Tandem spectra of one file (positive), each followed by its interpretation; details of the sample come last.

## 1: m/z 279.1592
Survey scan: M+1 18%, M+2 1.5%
- 149.0233,999 = C8H5O3+
- 134.9968,194
- 116.9859,160
- 177.0425,157
- 98.9759,120
- 57.0708,63 = C4H9+
- 153.0067,59
- 167.0334,56
- 176.9823,48
- 195.0542,46
ID: [M+H]+ of C16H22O4; best candidate, uncertain: MEHP, CCCCC(CC)COC(=O)c1ccccc1C(=O)O. Likely class: Benzene and substituted derivatives. (p = 0.55). Eluted at 3.6 min.
Candidates for C16H22O4 [M+H]+, with the chance of each: MEHP, CCCCC(CC)COC(=O)c1ccccc1C(=O)O (55%); Dibutyl phthalate, CCCCOC(=O)c1ccccc1C(=O)OCCCC (8%); Octyl hydrogen phthalate, CCCCCCCCOC(=O)c1ccccc1C(=O)O (6%); Diisobutyl phthalate, CC(C)COC(=O)c1ccccc1C(=O)OCC(C)C (4%); none of these (27%)

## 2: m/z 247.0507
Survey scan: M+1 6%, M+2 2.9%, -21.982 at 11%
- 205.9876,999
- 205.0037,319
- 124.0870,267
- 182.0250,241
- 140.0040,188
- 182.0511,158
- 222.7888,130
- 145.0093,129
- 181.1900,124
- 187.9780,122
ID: Reads as inorganic or metal-containing ion. A better scan would help confirm this. (p = 0.78). Eluted at 3.6 min.

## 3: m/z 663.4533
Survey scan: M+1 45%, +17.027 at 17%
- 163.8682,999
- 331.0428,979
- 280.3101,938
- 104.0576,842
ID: Ion formula probably C42H64O4P+. A better scan would help confirm this. Much of the strong signal is not assigned to this ion. Eluted at 3.6 min.

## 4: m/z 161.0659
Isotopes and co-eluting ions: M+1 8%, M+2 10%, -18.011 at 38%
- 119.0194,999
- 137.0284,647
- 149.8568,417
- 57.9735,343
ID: Reads as magnesium adduct ion (MgC5H13O4+). A better scan would help confirm this. (p = 0.79). Eluted at 3.6 min.

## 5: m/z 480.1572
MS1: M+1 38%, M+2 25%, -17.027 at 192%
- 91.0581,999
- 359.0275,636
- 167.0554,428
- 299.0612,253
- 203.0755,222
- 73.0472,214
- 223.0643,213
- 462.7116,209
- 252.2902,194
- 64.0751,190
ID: Reads as siloxane background ion. (p = 0.95). Eluted at 3.6 min.

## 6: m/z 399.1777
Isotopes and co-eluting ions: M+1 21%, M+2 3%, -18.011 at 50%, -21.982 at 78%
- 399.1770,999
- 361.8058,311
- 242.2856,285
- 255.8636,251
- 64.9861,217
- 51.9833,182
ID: Ion formula probably C21H28NaO6+. Another ion of the same compound would help confirm this. Eluted at 3.6 min.

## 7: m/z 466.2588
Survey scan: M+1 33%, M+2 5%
- 191.1065,999 = C12H15O2+
- 135.0812,305 = C9H11O+
- 209.1171,300 = C12H17O3+
- 91.0548,238 = C7H7+
- 187.7961,177
- 111.0535,172
- 241.1537,163
- 200.8879,150
- 273.1921,149
- 81.9542,127
ID: C28H36NO5+; most likely C28H32O5 as [M+NH4]+. No structure assigned. Likely class: Benzene and substituted derivatives. (p = 0.89). Eluted at 3.6 min.
Candidates for C28H32O5 [M+NH4]+, with the chance of each: CC(C)(c1ccc(OCC(O)COCc2ccccc2)cc1)c1ccc(OCC2CO2)cc1 (in silico) (19%); none of these (81%)

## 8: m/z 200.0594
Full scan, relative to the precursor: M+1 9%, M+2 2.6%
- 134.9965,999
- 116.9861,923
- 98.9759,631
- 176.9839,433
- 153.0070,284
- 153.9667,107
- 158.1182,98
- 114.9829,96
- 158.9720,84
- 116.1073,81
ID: Reads as calcium adduct ion (CaC8H13N2Na+). (p = 0.68). Eluted at 3.6 min.

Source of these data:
Source: Homo sapiens
Instrument: Thermo Scientific Q Exactive Orbitrap
Material: cerebrospinal fluid
Time: run-in end (before transplantation)
Method: lipidomics positive mode
Treatment: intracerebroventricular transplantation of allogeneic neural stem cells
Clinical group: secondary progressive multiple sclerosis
Run details: time group: REND
Data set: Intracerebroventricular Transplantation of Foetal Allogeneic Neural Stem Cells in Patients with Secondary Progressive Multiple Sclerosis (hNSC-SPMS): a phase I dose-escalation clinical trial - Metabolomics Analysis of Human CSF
